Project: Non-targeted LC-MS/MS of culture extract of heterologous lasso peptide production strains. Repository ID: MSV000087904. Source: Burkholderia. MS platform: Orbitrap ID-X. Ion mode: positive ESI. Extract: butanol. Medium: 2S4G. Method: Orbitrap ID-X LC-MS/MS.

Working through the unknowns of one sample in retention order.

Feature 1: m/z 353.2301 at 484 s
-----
1. (353.232; 100) precursor
2. (211.149; 21)
3. (129.070; 12) C10H9+
4. (253.196; 11) C19H25+
5. (143.086; 10) C11H11+
6. (145.101; 9) C11H13+
7. (253.160; 8) C18H21O+
8. (157.102; 8) C12H13+
9. (95.085; 7) C7H11+
10. (170.109; 7) C13H14+•
11. (183.117; 6) C14H15+
12. (155.086; 6) C12H11+
13. (159.117; 6) C12H15+
14. (243.139; 6)
15. (171.117; 6) C13H15+
16. (81.070; 6) C6H9+
17. (271.171; 6)
18. (169.102; 6) C13H13+
19. (83.085; 6) C6H11+
20. (147.117; 5) C11H15+
21. (335.225; 5)
22. (107.086; 5) C8H11+
23. (105.070; 5) C8H9+
24. (235.149; 5)
25. (119.086; 5) C9H11+
26. (101.060; 4) C5H9O2+
27. (209.133; 4)
28. (185.133; 4) C14H17+
-----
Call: Ion formula probably C20H33O5+.

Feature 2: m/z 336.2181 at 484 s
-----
1. (98.060; 100) C5H8NO+
2. (336.217; 32) precursor
3. (107.085; 27) C8H11+
4. (81.070; 26) C6H9+
5. (119.085; 17) C9H11+
6. (121.101; 17) C9H13+
7. (161.132; 14) C12H17+
8. (135.117; 13) C10H15+
9. (175.148; 12) C13H19+
10. (145.101; 12) C11H13+
11. (154.086; 12) C8H12NO2+
12. (133.101; 12) C10H13+
13. (109.065; 10) C7H9O+
14. (105.070; 10) C8H9+
15. (95.085; 9) C7H11+
16. (125.096; 9) C8H13O+
17. (93.070; 9) C7H9+
18. (185.132; 7) C14H17+
19. (127.075; 7) C7H11O2+
20. (203.143; 7) C14H19O+
21. (85.064; 6) C5H9O+
22. (79.054; 6) C6H7+
23. (163.112; 6) C11H15O+
24. (123.080; 5) C8H11O+
25. (221.154; 5) C14H21O2+
26. (147.117; 5) C11H15+
27. (81.033; 5) C5H5O+
28. (97.064; 4) C6H9O+
-----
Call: Ion C19H30NO4+, likely [M+H]+ of C19H29NO4; structure open.

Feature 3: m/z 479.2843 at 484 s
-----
1. (399.326; 100) C27H43O2+ (loss of SO3)
2. (381.315; 71) C27H41O+ (loss of H2O4S)
3. (213.164; 23) C16H21+
4. (109.101; 20) C8H13+
5. (159.117; 19) C12H15+
6. (145.101; 19) C11H13+
7. (253.195; 18) C19H25+
8. (363.304; 17)
9. (255.211; 16) C19H27+
10. (81.070; 16) C6H9+
11. (107.085; 15) C8H11+
12. (227.180; 15) C17H23+
13. (147.117; 13) C11H15+
14. (95.085; 12) C7H11+
15. (215.180; 12) C16H23+
16. (241.195; 12) C18H25+
17. (199.148; 11) C15H19+
18. (173.133; 11) C13H17+
19. (161.132; 10) C12H17+
20. (201.164; 10) C15H21+
21. (105.070; 10) C8H9+
22. (133.101; 10) C10H13+
23. (281.227; 9) C21H29+
24. (119.086; 9) C9H11+
25. (121.101; 9) C9H13+
26. (135.117; 8) C10H15+
27. (93.070; 8) C7H9+
28. (171.117; 7) C13H15+
-----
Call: Ion C27H43O5S+, likely [M+H-2H2O]+ of C27H46O7S; structure open. Likely class: Steroids and steroid derivatives.

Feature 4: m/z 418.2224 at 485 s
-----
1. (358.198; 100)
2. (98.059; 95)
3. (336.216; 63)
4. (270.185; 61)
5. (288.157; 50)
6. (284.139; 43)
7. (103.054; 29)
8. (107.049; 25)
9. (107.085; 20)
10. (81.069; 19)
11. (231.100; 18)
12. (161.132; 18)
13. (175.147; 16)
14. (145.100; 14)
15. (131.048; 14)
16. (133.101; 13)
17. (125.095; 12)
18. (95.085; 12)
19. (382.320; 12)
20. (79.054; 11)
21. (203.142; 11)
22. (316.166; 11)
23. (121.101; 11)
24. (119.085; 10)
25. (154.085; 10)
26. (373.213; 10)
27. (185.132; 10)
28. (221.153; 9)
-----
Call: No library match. No formula scored well. Fragments with one fitting formula: 121.101 C9H13+, 81.069 C6H9+.

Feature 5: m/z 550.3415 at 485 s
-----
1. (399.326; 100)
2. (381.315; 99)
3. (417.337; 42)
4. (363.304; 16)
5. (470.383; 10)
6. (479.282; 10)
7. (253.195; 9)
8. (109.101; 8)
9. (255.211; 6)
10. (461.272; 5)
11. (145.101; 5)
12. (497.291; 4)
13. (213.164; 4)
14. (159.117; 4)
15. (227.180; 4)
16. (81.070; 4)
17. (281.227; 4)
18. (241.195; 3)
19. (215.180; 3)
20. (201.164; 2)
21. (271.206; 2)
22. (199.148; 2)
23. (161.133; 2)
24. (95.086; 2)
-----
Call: Ion C27H52NO8S+, likely [M+NH4]+ of C27H48O8S; structure open.

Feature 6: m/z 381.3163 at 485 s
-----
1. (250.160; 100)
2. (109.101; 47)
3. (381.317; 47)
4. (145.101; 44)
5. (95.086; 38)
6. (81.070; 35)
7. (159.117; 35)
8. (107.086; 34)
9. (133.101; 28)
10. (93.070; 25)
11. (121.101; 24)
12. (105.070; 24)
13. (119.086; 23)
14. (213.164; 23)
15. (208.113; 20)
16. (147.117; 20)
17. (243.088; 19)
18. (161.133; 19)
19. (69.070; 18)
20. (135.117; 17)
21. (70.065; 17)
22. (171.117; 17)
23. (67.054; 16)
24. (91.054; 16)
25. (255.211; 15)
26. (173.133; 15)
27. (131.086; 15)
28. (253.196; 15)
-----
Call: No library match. No formula scored well. Fragments with one fitting formula: 173.133 C13H17+, 171.117 C13H15+, 161.133 C12H17+, 159.117 C12H15+, 147.117 C11H15+, 145.101 C11H13+, 135.117 C10H15+, 133.101 C10H13+, 131.086 C10H11+, 121.101 C9H13+, 119.086 C9H11+, 109.101 C8H13+, 107.086 C8H11+, 105.070 C8H9+, 95.086 C7H11+, 93.070 C7H9+, 91.054 C7H7+, 81.070 C6H9+, 70.065 C4H8N+, 69.070 C5H9+, 67.054 C5H7+.

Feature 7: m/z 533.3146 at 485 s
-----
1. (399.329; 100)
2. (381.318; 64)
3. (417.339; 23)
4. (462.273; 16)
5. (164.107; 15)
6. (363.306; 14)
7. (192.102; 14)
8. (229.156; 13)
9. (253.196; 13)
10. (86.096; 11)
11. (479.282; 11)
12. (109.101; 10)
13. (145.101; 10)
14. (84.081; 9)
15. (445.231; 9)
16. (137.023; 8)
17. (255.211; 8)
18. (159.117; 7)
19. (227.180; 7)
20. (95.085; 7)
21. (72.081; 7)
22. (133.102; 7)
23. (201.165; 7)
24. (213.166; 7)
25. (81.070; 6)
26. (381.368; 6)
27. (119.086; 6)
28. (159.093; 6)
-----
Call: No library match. No formula scored well. Losses from the precursor: 3 H2O to 479.282. Fragments with one fitting formula: 164.107 C10H14NO+, 159.117 C12H15+, 145.101 C11H13+, 133.102 C10H13+, 119.086 C9H11+, 109.101 C8H13+, 95.085 C7H11+, 86.096 C5H12N+, 84.081 C5H10N+, 81.070 C6H9+, 72.081 C4H10N+.

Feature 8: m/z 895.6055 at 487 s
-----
1. (448.306; 100) C26H42NO5+
2. (309.258; 43) C23H33+
3. (355.263; 30) C24H35O2+
4. (430.296; 21) C26H40NO4+
5. (337.254; 13) C24H33O+
6. (373.273; 12) C24H37O3+
7. (416.241; 9)
8. (412.286; 8) C26H38NO3+
9. (415.235; 8)
10. (319.244; 5)
11. (145.102; 4) C11H13+
12. (502.310; 3)
13. (147.117; 2)
14. (759.428; 2)
15. (149.132; 2)
-----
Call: Ion formula probably C52H83N2O10+.

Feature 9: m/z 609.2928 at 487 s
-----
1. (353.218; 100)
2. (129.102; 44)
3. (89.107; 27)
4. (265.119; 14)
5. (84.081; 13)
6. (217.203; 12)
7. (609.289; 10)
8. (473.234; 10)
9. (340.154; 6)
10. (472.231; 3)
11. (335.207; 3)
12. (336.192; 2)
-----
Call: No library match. Ranked ion formulas (unconfirmed): C32H41N4O8+, score 0.14. Fragments with one fitting formula: 129.102 C6H13N2O+, 89.107 C4H13N2+, 84.081 C5H10N+.

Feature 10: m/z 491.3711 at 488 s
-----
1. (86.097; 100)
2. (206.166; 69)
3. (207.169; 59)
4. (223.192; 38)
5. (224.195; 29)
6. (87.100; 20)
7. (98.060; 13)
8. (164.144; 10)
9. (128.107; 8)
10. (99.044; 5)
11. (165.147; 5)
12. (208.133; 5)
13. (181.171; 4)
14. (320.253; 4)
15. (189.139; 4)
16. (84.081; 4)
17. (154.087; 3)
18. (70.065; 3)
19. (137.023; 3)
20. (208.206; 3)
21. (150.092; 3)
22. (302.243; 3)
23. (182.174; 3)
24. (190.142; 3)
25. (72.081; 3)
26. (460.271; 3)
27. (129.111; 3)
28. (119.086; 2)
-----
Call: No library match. No formula scored well. Fragments with one fitting formula: 164.144 C11H18N+, 128.107 C7H14NO+, 99.044 C5H7O2+, 98.060 C5H8NO+, 86.097 C5H12N+.

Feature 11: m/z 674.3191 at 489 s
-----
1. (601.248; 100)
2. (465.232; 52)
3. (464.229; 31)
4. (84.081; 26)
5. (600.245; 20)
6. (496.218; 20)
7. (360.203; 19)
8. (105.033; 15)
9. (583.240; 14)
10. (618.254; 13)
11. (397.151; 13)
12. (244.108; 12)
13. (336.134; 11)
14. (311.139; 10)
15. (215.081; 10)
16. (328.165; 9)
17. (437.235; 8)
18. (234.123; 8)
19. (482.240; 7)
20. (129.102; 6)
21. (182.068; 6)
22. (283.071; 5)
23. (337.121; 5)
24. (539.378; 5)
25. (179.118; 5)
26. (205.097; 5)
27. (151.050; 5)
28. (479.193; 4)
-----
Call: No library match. No formula scored well. Fragments with one fitting formula: 129.102 C6H13N2O+, 84.081 C5H10N+.

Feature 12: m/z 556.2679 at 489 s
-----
1. (460.270; 100) C26H38NO6+ (loss of C2H5ClO2)
2. (496.246; 57) C26H39ClNO6+ (loss of C2H4O2)
3. (98.060; 44) C5H8NO+
4. (154.086; 26) C8H12NO2+
5. (442.260; 18) C26H36NO5+
6. (268.155; 14) C14H22NO4+
7. (208.134; 14) C12H18NO2+
8. (128.107; 10) C7H14NO+
9. (110.096; 10) C7H12N+
10. (180.139; 9) C11H18NO+
11. (372.254; 8) C23H34NO3+
12. (398.270; 7) C25H36NO3+
13. (99.044; 7) C5H7O2+
14. (150.092; 7) C9H12NO+
15. (520.291; 6) C28H42NO8+ (loss of HCl)
16. (145.101; 5) C11H13+
17. (159.117; 5) C12H15+
18. (318.207; 5) C19H28NO3+
19. (81.070; 4) C6H9+
20. (119.085; 4) C9H11+
21. (95.049; 4) C6H7O+
22. (424.249; 4) C26H34NO4+
23. (105.070; 4) C8H9+
24. (107.085; 4)
25. (161.132; 4)
26. (95.085; 4)
27. (290.213; 4)
28. (157.101; 4)
-----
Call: Tentatively Spliceostatin F, CC(=O)OC(C)C=CC(=O)NC1CC(C)C(CC=C(C)C=CC2CC(O)(CCl)CC(CC(=O)O)O2)OC1C or a related isomer (C28H42ClNO8, [M+H]+).
Chance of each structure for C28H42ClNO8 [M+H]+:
- Spliceostatin F, CC(=O)OC(C)C=CC(=O)NC1CC(C)C(CC=C(C)C=CC2CC(O)(CCl)CC(CC(=O)O)O2)OC1C: 0.10
- not listed: 0.90

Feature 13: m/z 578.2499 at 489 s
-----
1. (454.256; 100) C25H37NNaO5+
2. (542.272; 92) C28H41NNaO8+ (loss of HCl)
3. (394.236; 39)
4. (482.251; 32)
5. (412.210; 27)
6. (420.251; 24)
7. (438.262; 19) C25H37NNaO4+
8. (578.248; 19) precursor
9. (400.210; 13)
10. (480.271; 11) C27H39NNaO5+ (loss of CH3ClO3)
11. (340.189; 9)
12. (98.060; 8) C5H8NO+
13. (350.209; 8)
14. (498.281; 8) C27H41NNaO6+ (loss of CHClO2)
15. (372.254; 7) C23H34NO3+
16. (460.269; 7) C26H38NO6+
17. (368.220; 5)
18. (464.241; 4)
19. (150.091; 3)
20. (454.182; 3)
21. (84.081; 3)
22. (398.271; 2)
23. (542.369; 2)
24. (324.195; 2)
25. (208.133; 2)
26. (312.192; 2)
-----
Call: Ion C28H42ClNNaO8+, likely [M+Na]+ of C28H42ClNO8; structure open. This ion alone may not settle the call.

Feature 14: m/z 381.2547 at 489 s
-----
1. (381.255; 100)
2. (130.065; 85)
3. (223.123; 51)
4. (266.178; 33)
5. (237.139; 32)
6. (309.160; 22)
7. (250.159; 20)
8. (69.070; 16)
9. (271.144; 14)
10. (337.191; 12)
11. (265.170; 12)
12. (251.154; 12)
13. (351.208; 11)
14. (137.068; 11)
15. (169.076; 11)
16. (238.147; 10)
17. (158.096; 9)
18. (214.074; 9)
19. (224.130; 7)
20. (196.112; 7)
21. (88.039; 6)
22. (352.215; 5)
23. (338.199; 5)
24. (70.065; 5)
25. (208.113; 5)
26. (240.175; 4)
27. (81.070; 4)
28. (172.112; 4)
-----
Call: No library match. Ranked ion formulas (unconfirmed): C24H33N2O2+, score 0.63. Top candidate: [M+H]+ of C24H32N2O2. Assuming C24H33N2O2+: assigned ions: 351.208 C22H27N2O2+, 337.191 C21H25N2O2+, 309.160 C19H21N2O2+, 271.144 C16H19N2O2+, 265.170 C18H21N2+, 251.154 C17H19N2+, 250.159 C18H20N+, 240.175 C17H22N+, 237.139 C16H17N2+, 223.123 C15H15N2+, 208.113 C15H14N+, 196.112 C14H14N+, 172.112 C12H14N+, 169.076 C11H9N2+, 158.096 C11H12N+, 130.065 C9H8N+, 88.039 C3H6NO2+, 81.070 C6H9+, 70.065 C4H8N+, 69.070 C5H9+.

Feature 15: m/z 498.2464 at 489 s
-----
1. (498.245; 100) precursor
2. (368.183; 88) C20H27NNaO4+
3. (438.225; 84) C24H33NNaO5+ (loss of C2H4O2)
4. (394.235; 43) C23H33NNaO3+
5. (98.060; 14) C5H8NO+
6. (416.243; 10) C24H34NO5+ (loss of C2H3NaO2)
7. (324.193; 9) C19H27NNaO2+
8. (341.172; 9) C19H26NaO4+
9. (208.133; 8) C12H18NO2+
10. (326.209; 7) C19H29NNaO2+
11. (337.252; 5) C24H33O+
12. (420.215; 5) C24H31NNaO4+ (loss of C2H6O3)
13. (126.022; 4)
14. (154.086; 4) C8H12NO2+
15. (271.130; 4) C15H20NaO3+
16. (107.085; 3)
17. (376.226; 3)
18. (462.267; 3)
19. (145.101; 3)
20. (319.241; 3)
21. (133.101; 3)
22. (95.085; 3)
23. (398.233; 3)
24. (259.095; 2)
25. (81.070; 2)
26. (99.044; 2)
27. (227.143; 2)
28. (340.188; 2)
-----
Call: Ion formula probably C26H37NNaO7+.

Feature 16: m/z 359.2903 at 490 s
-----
1. (115.087; 100) C5H11N2O+
2. (70.065; 43) C4H8N+
3. (116.071; 12) C5H10NO2+
4. (141.066; 3)
5. (133.097; 3)
6. (97.076; 3)
7. (323.271; 3)
8. (158.082; 2)
-----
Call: Likely 3-hydroxytetradecanoyl ornithine, CCCCCCCCCCCC(O)CC(=O)NC(CCCN)C(=O)O or a close isomer (C19H38N2O4, [M+H]+). Likely class: Carboxylic acids and derivatives.
Chance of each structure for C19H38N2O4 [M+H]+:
- 3-hydroxytetradecanoyl ornithine, CCCCCCCCCCCC(O)CC(=O)NC(CCCN)C(=O)O: 0.83
- not listed: 0.17

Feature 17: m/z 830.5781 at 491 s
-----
1. (353.247; 100) C24H33O2+
2. (371.259; 97) C24H35O3+
3. (424.307; 31) C24H42NO5+
4. (389.270; 28) C24H37O4+
5. (335.237; 8) C24H31O+
6. (500.298; 4)
7. (407.281; 3)
8. (271.170; 3)
9. (245.153; 2)
-----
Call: Likely 3-Dehydrocholic acid, CC(CCC(=O)O)C1CCC2C3C(O)CC4CC(=O)CCC4(C)C3CC(O)C12C or a close isomer (C24H38O5, [2M+NH4]+). Likely class: Steroids and steroid derivatives. This ion alone may not settle the call.

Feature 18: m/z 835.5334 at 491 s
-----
1. (429.261; 100) C24H38NaO5+
2. (427.303; 19) C22H44NaO6+
3. (409.292; 10) C22H42NaO5+
4. (367.271; 3)
5. (99.091; 2)
-----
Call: Likely 3-Dehydrocholic acid, CC(CCC(=O)O)C1CCC2C3C(O)CC4CC(=O)CCC4(C)C3CC(O)C12C or a close isomer (C24H38O5, [2M+Na]+). This ion alone may not settle the call.

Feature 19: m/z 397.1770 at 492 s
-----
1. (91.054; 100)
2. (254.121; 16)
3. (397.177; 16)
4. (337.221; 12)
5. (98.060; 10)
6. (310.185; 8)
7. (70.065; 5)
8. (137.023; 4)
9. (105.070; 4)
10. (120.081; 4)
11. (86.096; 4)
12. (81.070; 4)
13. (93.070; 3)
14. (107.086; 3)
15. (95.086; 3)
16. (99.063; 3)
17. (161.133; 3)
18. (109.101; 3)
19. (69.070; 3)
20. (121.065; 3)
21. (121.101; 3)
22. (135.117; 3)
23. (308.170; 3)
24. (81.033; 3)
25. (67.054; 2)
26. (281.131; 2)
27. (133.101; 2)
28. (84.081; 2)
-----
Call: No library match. Ranked ion formulas (unconfirmed): C22H25N2O5+, score 0.09. Fragments with one fitting formula: 98.060 C5H8NO+, 91.054 C7H7+.
